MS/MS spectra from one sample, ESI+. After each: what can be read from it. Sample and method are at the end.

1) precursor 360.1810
163.076 (17) [C10H11O2+ loss of C10H15NO3] 163.060 (18) [C6H11O5+ loss of C14H15N] 145.050 (74) [C6H9O4+] 127.039 (68) [C6H7O3+]
105.034 (7) [C7H5O+] 97.028 (24) [C5H5O2+] 91.039 (11) [C3H7O3+] 86.032 (6)
85.029 (100) [C4H5O2+] 69.034 (10) [C4H5O+]
Call: Tentatively Di(propylene glycol) dibenzoate, CC(COCC(C)OC(=O)c1ccccc1)OC(=O)c1ccccc1 or a related isomer (C20H22O5, [M+NH4]+). A better scan would help confirm this. Observed at 0.2 min.
Structure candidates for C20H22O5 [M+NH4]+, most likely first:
0.29 Di(propylene glycol) dibenzoate, CC(COCC(C)OC(=O)c1ccccc1)OC(=O)c1ccccc1
0.15 2-(2-benzoyloxypropoxy)propyl benzoate, CC(COC(=O)c1ccccc1)OCC(C)OC(=O)c1ccccc1
0.08 2-(1-benzoyloxypropan-2-yloxy)propyl benzoate, CC(COC(=O)c1ccccc1)OC(C)COC(=O)c1ccccc1
0.04 3-(3-benzoyloxypropoxy)propyl benzoate, O=C(OCCCOCCCOC(=O)c1ccccc1)c1ccccc1
0.44 not listed

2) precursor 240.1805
196.127 (11) 195.123 (100) [C8H19O5+ loss of C2H7N] 172.097 (10) 163.076 (31)
133.086 (43) 105.034 (39) 99.044 (11) [C5H7O2+ loss of C5H19NO3] 89.060 (74) [C4H9O2+ loss of C6H17NO3]
87.044 (8) [C4H7O2+ loss of C6H19NO3] 59.050 (19) [C3H7O+ loss of C7H19NO4]
Call: Best ion formula, uncertain: C10H26NO5+. Observed at 0.5 min.
Structure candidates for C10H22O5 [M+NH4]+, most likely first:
0.26 3,6,9,12-Tetraoxatetradecan-1-ol, CCOCCOCCOCCOCCO
0.05 Tetraglyme, COCCOCCOCCOCCOC
0.69 not listed

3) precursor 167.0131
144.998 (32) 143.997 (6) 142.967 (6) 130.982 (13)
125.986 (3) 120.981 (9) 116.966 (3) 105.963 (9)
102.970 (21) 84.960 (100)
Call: Likely inorganic or metal-containing ion. Observed at 0.3 min.

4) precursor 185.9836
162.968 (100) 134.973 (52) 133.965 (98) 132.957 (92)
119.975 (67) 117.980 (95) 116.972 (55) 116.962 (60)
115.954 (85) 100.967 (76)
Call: Likely inorganic or metal-containing ion. Observed at 0.3 min.

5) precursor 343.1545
164.079 (11) 163.076 (100) [C10H11O2+ loss of C10H12O3] 106.037 (5) 105.034 (81) [C7H5O+]
89.059 (1) 82.945 (1) 68.973 (1)
Call: Tentatively Di(propylene glycol) dibenzoate, CC(COCC(C)OC(=O)c1ccccc1)OC(=O)c1ccccc1 (C20H22O5, [M+H]+). Observed at 0.5 min.
Structure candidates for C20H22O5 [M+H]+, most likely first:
0.61 Di(propylene glycol) dibenzoate, CC(COCC(C)OC(=O)c1ccccc1)OC(=O)c1ccccc1
0.11 2-(2-benzoyloxypropoxy)propyl benzoate, CC(COC(=O)c1ccccc1)OCC(C)OC(=O)c1ccccc1
0.10 3-(3-benzoyloxypropoxy)propyl benzoate, O=C(OCCCOCCCOC(=O)c1ccccc1)c1ccccc1
0.09 2-(1-benzoyloxypropan-2-yloxy)propyl benzoate, CC(COC(=O)c1ccccc1)OC(C)COC(=O)c1ccccc1
0.09 not listed

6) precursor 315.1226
268.098 (1) 156.077 (1) 150.063 (11) 149.060 (100) [C9H9O2+ (piece *CCOC(=O)c1ccccc1)]
106.037 (1) 105.034 (18) [C7H5O+ benzoyl]
Call: [M+H]+ of C18H18O5, probably Diethylene glycol dibenzoate, O=C(OCCOCCOC(=O)c1ccccc1)c1ccccc1. Observed at 0.4 min.
Structure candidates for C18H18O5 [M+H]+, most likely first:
0.84 Diethylene glycol dibenzoate, O=C(OCCOCCOC(=O)c1ccccc1)c1ccccc1
0.16 not listed

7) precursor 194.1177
194.118 (100) [C11H16NO2+ (precursor)] 170.973 (2) 149.060 (2) 138.066 (2)
136.048 (4) 135.044 (55) [C8H7O2+ loss of C3H9N] 107.049 (3) [C7H7O+ loss of C4H9NO] 89.060 (3)
59.050 (4) [C3H7O+ loss of C8H9NO] 58.066 (18) [C3H8N+ loss of C8H8O2]
Call: Tentatively (4-carboxyphenyl)methyl-trimethylazanium, C[N+](C)(C)Cc1ccc(C(=O)O)cc1 or a related isomer (C11H16NO2, [M]+). Observed at 0.7 min.
Structure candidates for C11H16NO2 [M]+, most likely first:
0.39 (4-carboxyphenyl)methyl-trimethylazanium, C[N+](C)(C)Cc1ccc(C(=O)O)cc1
0.06 (3-carboxyphenyl)methyl-trimethylazanium, C[N+](C)(C)Cc1cccc(C(=O)O)c1
0.55 not listed

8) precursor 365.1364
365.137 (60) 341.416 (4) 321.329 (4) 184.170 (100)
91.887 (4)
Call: Best ion formula, uncertain: C20H22NaO5+. A better scan would help confirm this. Much of the strong signal is not assigned to this ion. Observed at 0.5 min.

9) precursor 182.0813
165.055 (44) [C9H9O3+ loss of NH3] 159.969 (20) 147.044 (20) [C9H7O2+ loss of H2O + NH3] 141.959 (19)
136.076 (100) [C8H10NO+ loss of CH2O2] 131.974 (39) 130.982 (11) 123.044 (41) [C7H7O2+ loss of C2H5NO]
119.049 (22) [C8H7O+ loss of CH5NO2] 113.964 (82)
Call: Tentatively Tyrosine, NC(Cc1ccc(O)cc1)C(=O)O (C9H11NO3, [M+H]+). Observed at 0.3 min.
Structure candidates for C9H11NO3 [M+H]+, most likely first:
0.66 Tyrosine, NC(Cc1ccc(O)cc1)C(=O)O
0.34 not listed

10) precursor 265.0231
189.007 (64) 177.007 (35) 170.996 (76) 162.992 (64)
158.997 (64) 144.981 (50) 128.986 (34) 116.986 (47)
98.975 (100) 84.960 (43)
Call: Probably not a sample metabolite as such: calcium adduct ion, CaC7H13O8+. Observed at 0.3 min.

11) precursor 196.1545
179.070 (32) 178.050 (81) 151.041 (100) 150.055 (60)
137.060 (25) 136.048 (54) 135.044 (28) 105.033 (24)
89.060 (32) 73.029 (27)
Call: The ion is C8H22NO4+. A better scan would help confirm this. Much of the strong signal is not assigned to this ion. Observed at 0.4 min.

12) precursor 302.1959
302.196 (100) [C15H28NO5+ (precursor)] 203.111 (9) 202.108 (87) [C9H16NO4+ loss of C6H12O] 162.076 (25) [C6H12NO4+ loss of C9H16O]
145.050 (21) [C6H9O4+ (piece *CCOC(=O)CCC(=O)O)] 123.117 (5) [C9H15+ loss of C6H13NO5] 102.091 (3) 85.065 (7) [C5H9O+]
84.081 (3) 57.070 (2)
Call: [M+H]+ of C15H27NO5, probably CC1(C)CC(O)CC(C)(C)N1CCOC(=O)CCC(=O)O. Observed at 0.5 min.
Structure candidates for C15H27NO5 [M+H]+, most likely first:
0.73 CC1(C)CC(O)CC(C)(C)N1CCOC(=O)CCC(=O)O
0.27 not listed

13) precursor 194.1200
194.118 (100) [C11H16NO2+ (precursor)] 170.973 (3) 151.097 (3) 136.048 (4)
135.044 (51) [C8H7O2+ loss of C3H9N] 133.086 (20) 107.070 (4) 89.060 (84)
59.050 (4) [C3H7O+ loss of C8H9NO] 58.066 (16) [C3H8N+ loss of C8H8O2]
Call: C11H16NO2+; most likely C11H15NO2 as [M+H]+. No structure assigned. Observed at 0.6 min.
Structure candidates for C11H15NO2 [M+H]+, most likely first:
0.20 Butyl 4-aminobenzoate, CCCCOC(=O)c1ccc(N)cc1
0.04 pentyl pyridine-4-carboxylate, CCCCCOC(=O)c1ccncc1
0.76 not listed

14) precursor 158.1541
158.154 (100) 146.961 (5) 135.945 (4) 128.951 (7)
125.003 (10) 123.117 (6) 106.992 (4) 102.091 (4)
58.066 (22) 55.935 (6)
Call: C9H20NO+; most likely C9H19NO as [M+H]+. No structure assigned. Observed at 0.3 min.

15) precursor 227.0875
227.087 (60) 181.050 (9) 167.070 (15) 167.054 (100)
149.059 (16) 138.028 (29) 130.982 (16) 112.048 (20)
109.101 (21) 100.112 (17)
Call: Likely metal adduct ion. A better scan would help confirm this. Observed at 0.3 min.

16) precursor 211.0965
192.102 (3) 151.039 (1) 150.063 (12) 149.060 (100) [C9H9O2+ loss of C2H6O2]
144.961 (2) 106.037 (3) 105.034 (59) [C7H5O+ loss of C4H10O3] 99.045 (2)
95.049 (2) 80.948 (2)
Call: Tentatively 2-(2-Hydroxyethoxy)ethyl benzoate, O=C(OCCOCCO)c1ccccc1 or a related isomer (C11H14O4, [M+H]+). Observed at 0.5 min.
Structure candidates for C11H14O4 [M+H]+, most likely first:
0.44 2-(2-Hydroxyethoxy)ethyl benzoate, O=C(OCCOCCO)c1ccccc1
0.56 not listed

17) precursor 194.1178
194.118 (100) [C11H16NO2+ (precursor)] 170.973 (2) 141.971 (1) 138.066 (2)
136.048 (5) 135.044 (53) [C8H7O2+ loss of C3H9N] 107.049 (3) [C7H7O+ loss of C4H9NO] 89.060 (3)
59.050 (3) [C3H7O+ loss of C8H9NO] 58.066 (19) [C3H8N+ loss of C8H8O2]
Call: Tentatively (4-carboxyphenyl)methyl-trimethylazanium, C[N+](C)(C)Cc1ccc(C(=O)O)cc1 or a related isomer (C11H16NO2, [M]+). Observed at 0.4 min.
Structure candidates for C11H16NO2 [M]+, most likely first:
0.39 (4-carboxyphenyl)methyl-trimethylazanium, C[N+](C)(C)Cc1ccc(C(=O)O)cc1
0.06 (3-carboxyphenyl)methyl-trimethylazanium, C[N+](C)(C)Cc1cccc(C(=O)O)c1
0.55 not listed

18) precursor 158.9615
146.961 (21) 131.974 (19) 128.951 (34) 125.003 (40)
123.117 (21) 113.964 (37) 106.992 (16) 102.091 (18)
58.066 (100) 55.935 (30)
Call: Likely inorganic or metal-containing ion. A better scan would help confirm this. Observed at 0.3 min.

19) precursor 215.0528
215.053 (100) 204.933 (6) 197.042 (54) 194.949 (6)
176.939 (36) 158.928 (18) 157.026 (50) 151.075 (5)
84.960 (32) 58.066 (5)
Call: Best ion formula, uncertain: C7H12NaO6+. Observed at 0.6 min.

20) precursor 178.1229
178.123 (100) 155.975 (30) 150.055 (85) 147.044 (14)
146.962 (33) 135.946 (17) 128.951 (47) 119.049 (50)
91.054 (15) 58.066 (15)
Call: C11H16NO+; most likely C11H15NO as [M+H]+. No structure assigned. Much of the strong signal is not assigned to this ion. Observed at 0.4 min.

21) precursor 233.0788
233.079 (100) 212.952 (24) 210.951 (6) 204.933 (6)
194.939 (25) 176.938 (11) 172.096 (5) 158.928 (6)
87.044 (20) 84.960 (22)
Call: Likely inorganic or metal-containing ion. A better scan would help confirm this. Observed at 0.4 min.

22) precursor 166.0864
166.086 (3) [C9H12NO2+ (precursor)] 142.967 (4) 131.049 (3) 121.084 (10)
120.981 (2) 120.081 (100) [C8H10N+ phenylalanine immonium] 107.049 (2) 103.054 (3)
102.970 (5) 84.960 (24)
Call: [M+H]+ of C9H11NO2, probably Phenylalanine, NC(Cc1ccccc1)C(=O)O. Observed at 0.5 min.
Structure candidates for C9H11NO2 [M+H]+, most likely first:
0.83 Phenylalanine, NC(Cc1ccccc1)C(=O)O
0.17 not listed

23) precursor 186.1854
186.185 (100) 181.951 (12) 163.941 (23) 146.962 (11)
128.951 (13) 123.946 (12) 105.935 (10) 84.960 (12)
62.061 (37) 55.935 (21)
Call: Best ion formula, uncertain: C11H24NO+. A better scan would help confirm this. Observed at 0.6 min.

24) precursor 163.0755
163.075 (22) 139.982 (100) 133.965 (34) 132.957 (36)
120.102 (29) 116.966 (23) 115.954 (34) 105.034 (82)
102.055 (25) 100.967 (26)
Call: Best ion formula, uncertain: C10H11O2+. May be an in-source fragment. Much of the strong signal is not assigned to this ion. Observed at 0.2 min.

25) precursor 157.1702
157.170 (100) [C9H21N2+ (precursor)] 141.147 (9) 140.143 (84) [C9H18N+ loss of NH3] 125.003 (47)
110.071 (14) 106.992 (20) 97.008 (17) 84.081 (3)
74.931 (3) 58.066 (66) [C3H8N+ loss of C6H13N]
Call: Tentatively 4-Amino-2,2,6,6-tetramethylpyridine, CC1(C)CC(N)CC(C)(C)N1 or a related isomer (C9H20N2, [M+H]+). Observed at 0.3 min.
Structure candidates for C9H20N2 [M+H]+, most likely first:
0.48 4-Amino-2,2,6,6-tetramethylpyridine, CC1(C)CC(N)CC(C)(C)N1
0.52 not listed

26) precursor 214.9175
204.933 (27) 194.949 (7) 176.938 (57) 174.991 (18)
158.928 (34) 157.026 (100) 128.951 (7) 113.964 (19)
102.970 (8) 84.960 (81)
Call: Likely inorganic or metal-containing ion. Observed at 0.4 min.

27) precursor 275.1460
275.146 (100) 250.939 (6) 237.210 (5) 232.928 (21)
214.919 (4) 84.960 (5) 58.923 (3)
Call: The ion is C11H24NaO6+. This ion alone may not settle the call. Observed at 0.5 min.

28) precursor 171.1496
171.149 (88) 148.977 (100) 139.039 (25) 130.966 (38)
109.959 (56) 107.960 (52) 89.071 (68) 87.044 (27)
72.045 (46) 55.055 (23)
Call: The ion is C9H19N2O+. A better scan would help confirm this. Much of the strong signal is not assigned to this ion. Observed at 0.2 min.

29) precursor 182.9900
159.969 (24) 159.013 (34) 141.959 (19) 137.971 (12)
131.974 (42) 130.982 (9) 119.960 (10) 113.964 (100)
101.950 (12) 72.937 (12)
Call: Likely inorganic or metal-containing ion. Observed at 0.3 min.

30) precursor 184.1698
184.170 (17) [C11H22NO+ (precursor)] 159.969 (4) 141.959 (3) 131.974 (9)
125.060 (5) 113.964 (22) 103.095 (5) 102.091 (100) [C5H12NO+ loss of C6H10]
84.960 (4) 72.937 (3)
Call: C11H22NO+; most likely C11H21NO as [M+H]+. No structure assigned. Observed at 0.6 min.

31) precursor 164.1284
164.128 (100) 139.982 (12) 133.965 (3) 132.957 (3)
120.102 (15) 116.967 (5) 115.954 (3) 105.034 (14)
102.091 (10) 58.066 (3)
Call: Best ion formula, uncertain: C7H18NO3+. Observed at 0.3 min.

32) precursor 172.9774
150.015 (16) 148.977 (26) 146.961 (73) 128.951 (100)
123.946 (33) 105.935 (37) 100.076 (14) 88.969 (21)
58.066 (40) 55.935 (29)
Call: Likely inorganic or metal-containing ion. Observed at 0.3 min.

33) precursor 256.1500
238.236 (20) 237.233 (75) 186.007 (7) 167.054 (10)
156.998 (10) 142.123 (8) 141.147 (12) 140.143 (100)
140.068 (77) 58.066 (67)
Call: Small ions: 140.143 C9H18N+, 58.066 C3H8N+. Formula: undetermined. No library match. Observed at 0.3 min.

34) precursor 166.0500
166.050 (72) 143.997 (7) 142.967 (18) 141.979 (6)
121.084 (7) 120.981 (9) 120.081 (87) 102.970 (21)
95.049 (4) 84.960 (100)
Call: Best ion formula, uncertain: C8H8NO3+. A better scan would help confirm this. Much of the strong signal is not assigned to this ion. Observed at 0.5 min.

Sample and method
Instrument: Q Exactive
Run type: blank
Method: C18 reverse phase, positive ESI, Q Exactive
